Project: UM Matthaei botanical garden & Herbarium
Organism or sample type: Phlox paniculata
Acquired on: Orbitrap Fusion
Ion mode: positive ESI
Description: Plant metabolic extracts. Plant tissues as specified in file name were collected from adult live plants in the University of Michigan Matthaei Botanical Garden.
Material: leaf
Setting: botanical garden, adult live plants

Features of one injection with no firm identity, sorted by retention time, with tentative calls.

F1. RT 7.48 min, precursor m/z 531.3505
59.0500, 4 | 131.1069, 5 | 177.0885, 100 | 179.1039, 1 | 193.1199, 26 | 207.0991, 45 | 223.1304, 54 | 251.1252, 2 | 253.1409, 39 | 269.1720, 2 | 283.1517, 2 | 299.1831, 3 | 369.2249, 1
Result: Formula candidates: C26H52NaO9+ (score 0.30, explains 100%). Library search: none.

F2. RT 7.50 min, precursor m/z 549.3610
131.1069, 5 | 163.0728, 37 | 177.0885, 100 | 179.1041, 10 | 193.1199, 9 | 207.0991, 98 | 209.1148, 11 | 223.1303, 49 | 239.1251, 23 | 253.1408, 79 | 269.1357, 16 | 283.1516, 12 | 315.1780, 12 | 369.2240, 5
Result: No formula scored well. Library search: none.

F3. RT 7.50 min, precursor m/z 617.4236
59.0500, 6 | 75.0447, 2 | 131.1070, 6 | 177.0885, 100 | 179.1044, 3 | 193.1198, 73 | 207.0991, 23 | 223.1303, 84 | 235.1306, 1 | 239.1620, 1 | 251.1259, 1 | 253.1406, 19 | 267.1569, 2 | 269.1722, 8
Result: Low-mass fragments fit 131.1070 C7H15O2+, 59.0500 C3H7O+. No formula scored well. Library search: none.

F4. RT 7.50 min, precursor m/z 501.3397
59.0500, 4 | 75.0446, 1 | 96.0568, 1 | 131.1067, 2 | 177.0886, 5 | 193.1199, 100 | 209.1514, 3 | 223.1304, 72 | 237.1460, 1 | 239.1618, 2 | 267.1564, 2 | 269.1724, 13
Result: Formula candidates: C25H50NaO8+ (score 0.24, explains 100%). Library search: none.

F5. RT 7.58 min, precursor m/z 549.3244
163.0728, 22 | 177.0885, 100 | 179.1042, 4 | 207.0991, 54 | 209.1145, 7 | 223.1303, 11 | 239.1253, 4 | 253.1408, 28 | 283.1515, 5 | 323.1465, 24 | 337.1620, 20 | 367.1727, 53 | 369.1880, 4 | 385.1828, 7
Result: No formula scored well. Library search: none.

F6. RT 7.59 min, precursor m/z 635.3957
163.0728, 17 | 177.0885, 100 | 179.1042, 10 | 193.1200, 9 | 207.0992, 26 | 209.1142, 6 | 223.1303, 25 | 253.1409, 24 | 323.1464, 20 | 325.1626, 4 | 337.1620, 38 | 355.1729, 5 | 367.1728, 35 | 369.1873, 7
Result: Composition C39H55O7+; not identified further. This scan alone may not settle the call. Much of the strong signal is not assigned to this ion.

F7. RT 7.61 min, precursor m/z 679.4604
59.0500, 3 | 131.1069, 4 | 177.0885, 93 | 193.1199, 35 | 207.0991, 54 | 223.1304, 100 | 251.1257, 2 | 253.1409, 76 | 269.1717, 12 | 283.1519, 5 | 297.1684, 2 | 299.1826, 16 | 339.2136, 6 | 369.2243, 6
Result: [M+Na]+ of C33H68O12, probably PPG (11), CC(O)COC(C)COC(C)COC(C)COC(C)COC(C)COC(C)COC(C)COC(C)COC(C)COC(C)CO. Another ion of the same compound would help confirm this. Estimated probability 0.80.
Fragment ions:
- m/z 131.1069 C7H15O2+
- m/z 269.1717 C13H26NaO4+
- m/z 299.1826 C14H28NaO5+

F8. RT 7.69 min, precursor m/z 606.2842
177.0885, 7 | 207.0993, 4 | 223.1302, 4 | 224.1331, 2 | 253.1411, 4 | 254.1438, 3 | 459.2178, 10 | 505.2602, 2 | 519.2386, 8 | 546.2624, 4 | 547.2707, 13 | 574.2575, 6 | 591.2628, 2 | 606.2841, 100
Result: Losses from the precursor: CH4O to 574.2575, C2H4O2 to 546.2624. No formula scored well. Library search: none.

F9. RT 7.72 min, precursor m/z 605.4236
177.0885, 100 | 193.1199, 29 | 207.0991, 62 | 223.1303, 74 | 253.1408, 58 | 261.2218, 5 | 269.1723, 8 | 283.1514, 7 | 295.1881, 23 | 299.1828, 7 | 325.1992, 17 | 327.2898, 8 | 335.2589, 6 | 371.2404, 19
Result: [M+Na]+ of C30H62O10; probably Polidocanol, CCCCCCCCCCCCOCCOCCOCCOCCOCCOCCOCCOCCOCCO or a near isomer. Another ion of the same compound would help confirm this. Estimated probability 0.71.
Fragment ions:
- m/z 261.2218 C18H29O+
- m/z 269.1723 C13H26NaO4+
- m/z 299.1828 C14H28NaO5+
- m/z 327.2898 C20H39O3+
- m/z 371.2404 C18H36NaO6+

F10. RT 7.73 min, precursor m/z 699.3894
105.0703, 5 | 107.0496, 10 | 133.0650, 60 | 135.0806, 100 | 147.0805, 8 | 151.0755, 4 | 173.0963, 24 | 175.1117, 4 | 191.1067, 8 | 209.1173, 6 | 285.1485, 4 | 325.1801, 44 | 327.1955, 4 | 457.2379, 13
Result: [M+H]+ of C43H54O8; a weak lead is CCCCOCC(O)COc1ccc(C(C)(C)c2ccc(OCC(O)COc3ccc(C(C)(C)c4ccc(OCC5CO5)cc4)cc3)cc2)cc1 or something close to it. Likely class: Benzene and substituted derivatives. Estimated probability 0.52.
Ranked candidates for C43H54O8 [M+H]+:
- CCCCOCC(O)COc1ccc(C(C)(C)c2ccc(OCC(O)COc3ccc(C(C)(C)c4ccc(OCC5CO5)cc4)cc3)cc2)cc1: 0.40
- CC(C)COCC(O)COc1ccc(C(C)(C)c2ccc(OCC(O)COc3ccc(C(C)(C)c4ccc(OCC5CO5)cc4)cc3)cc2)cc1: 0.12
- other: 0.48
Fragment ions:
- m/z 105.0703 C8H9+
- m/z 107.0496 C7H7O+
- m/z 133.0650 C9H9O+
- m/z 135.0806 C9H11O+
- m/z 147.0805 C10H11O+
- m/z 151.0755 C9H11O2+
- m/z 173.0963 C12H13O+
- m/z 191.1067 C12H15O2+
- m/z 209.1173 C12H17O3+
- m/z 325.1801 C21H25O3+
- m/z 327.1955 C21H27O3+
- m/z 457.2379 C30H33O4+

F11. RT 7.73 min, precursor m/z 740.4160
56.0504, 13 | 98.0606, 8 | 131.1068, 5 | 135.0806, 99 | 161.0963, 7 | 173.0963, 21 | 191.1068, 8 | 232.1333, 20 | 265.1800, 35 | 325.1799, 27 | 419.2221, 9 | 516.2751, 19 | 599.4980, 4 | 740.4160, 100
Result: Ion formula probably C45H58NO8+. Estimated probability 0.59.
Fragment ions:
- m/z 56.0504 C3H6N+
- m/z 98.0606 C5H8NO+
- m/z 131.1068 C7H15O2+
- m/z 135.0806 C9H11O+
- m/z 161.0963 C11H13O+
- m/z 173.0963 C12H13O+
- m/z 191.1068 C12H15O2+
- m/z 232.1333 C14H18NO2+
- m/z 265.1800 C16H25O3+
- m/z 325.1799 C21H25O3+
- m/z 419.2221 C27H31O4+
- m/z 516.2751 C32H38NO5+
- m/z 740.4160 precursor

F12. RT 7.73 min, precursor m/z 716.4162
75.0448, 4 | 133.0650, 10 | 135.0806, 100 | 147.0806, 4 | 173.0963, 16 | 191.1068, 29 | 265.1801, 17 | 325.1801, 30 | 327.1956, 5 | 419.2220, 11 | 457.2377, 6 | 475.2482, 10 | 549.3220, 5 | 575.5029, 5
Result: [M+NH4]+ of C43H54O8; a weak lead is CCCCOCC(O)COc1ccc(C(C)(C)c2ccc(OCC(O)COc3ccc(C(C)(C)c4ccc(OCC5CO5)cc4)cc3)cc2)cc1 or something close to it. Estimated probability 0.51.
Ranked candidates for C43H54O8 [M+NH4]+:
- CCCCOCC(O)COc1ccc(C(C)(C)c2ccc(OCC(O)COc3ccc(C(C)(C)c4ccc(OCC5CO5)cc4)cc3)cc2)cc1: 0.37
- CC(C)COCC(O)COc1ccc(C(C)(C)c2ccc(OCC(O)COc3ccc(C(C)(C)c4ccc(OCC5CO5)cc4)cc3)cc2)cc1: 0.15
- other: 0.48
Fragment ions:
- m/z 133.0650 C9H9O+
- m/z 135.0806 C9H11O+
- m/z 173.0963 C12H13O+
- m/z 191.1068 C12H15O2+
- m/z 265.1801 C16H25O3+
- m/z 325.1801 C21H25O3+
- m/z 327.1956 C21H27O3+
- m/z 419.2220 C27H31O4+
- m/z 457.2377 C30H33O4+
- m/z 475.2482 C30H35O5+
- m/z 549.3220 C34H45O6+ loss of C9H13NO2

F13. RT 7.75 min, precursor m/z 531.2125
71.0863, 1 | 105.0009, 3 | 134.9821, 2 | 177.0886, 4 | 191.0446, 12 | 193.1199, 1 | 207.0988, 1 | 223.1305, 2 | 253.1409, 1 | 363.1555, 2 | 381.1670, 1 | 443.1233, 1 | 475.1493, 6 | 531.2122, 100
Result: Ion formula probably C26H37NaO8P+. Estimated probability 0.68.
Ranked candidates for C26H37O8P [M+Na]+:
- CCOP(=O)(COC1(C(=O)CO)CCC2C3CCC4=CC(=O)C=CC4(C)C3C(=O)CC21C)OCC: 0.09
- CCCCOP(=O)(OC)OCC(=O)C1(O)CCC2C3CCC4=CC(=O)C=CC4(C)C3C(=O)CC21C (in silico): 0.07
- other: 0.84
Fragment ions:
- m/z 71.0863 C5H11+
- m/z 134.9821 CH5NaO4P+
- m/z 177.0886 C9H14NaO2+
- m/z 191.0446 C5H13NaO4P+
- m/z 193.1199 C10H18NaO2+
- m/z 207.0988 C10H16NaO3+
- m/z 223.1305 C11H20NaO3+
- m/z 253.1409 C12H22NaO4+
- m/z 443.1233 C21H25NaO7P+ loss of C5H12O
- m/z 475.1493 C22H29NaO8P+ loss of C4H8
- m/z 531.2122 precursor

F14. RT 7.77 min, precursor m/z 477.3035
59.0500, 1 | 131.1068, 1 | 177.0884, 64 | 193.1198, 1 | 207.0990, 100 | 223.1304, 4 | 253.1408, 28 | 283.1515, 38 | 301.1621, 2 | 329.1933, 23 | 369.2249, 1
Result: No formula scored well. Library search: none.

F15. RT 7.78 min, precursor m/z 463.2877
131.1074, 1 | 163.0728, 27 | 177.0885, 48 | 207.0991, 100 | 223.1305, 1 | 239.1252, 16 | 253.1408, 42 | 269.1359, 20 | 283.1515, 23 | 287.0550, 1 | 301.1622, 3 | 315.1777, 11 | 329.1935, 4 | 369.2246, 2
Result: Ion formula probably C19H39N6O7+. Estimated probability 0.58.
Fragment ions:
- m/z 163.0728 C6H7N6+
- m/z 177.0885 C7H9N6+
- m/z 207.0991 C8H11N6O+
- m/z 269.1359 C9H21N2O7+ loss of C10H18N4
- m/z 283.1515 C10H23N2O7+ loss of C9H16N4
- m/z 315.1777 C12H23N6O4+ loss of C7H16O3
- m/z 329.1935 C13H25N6O4+ loss of C6H14O3
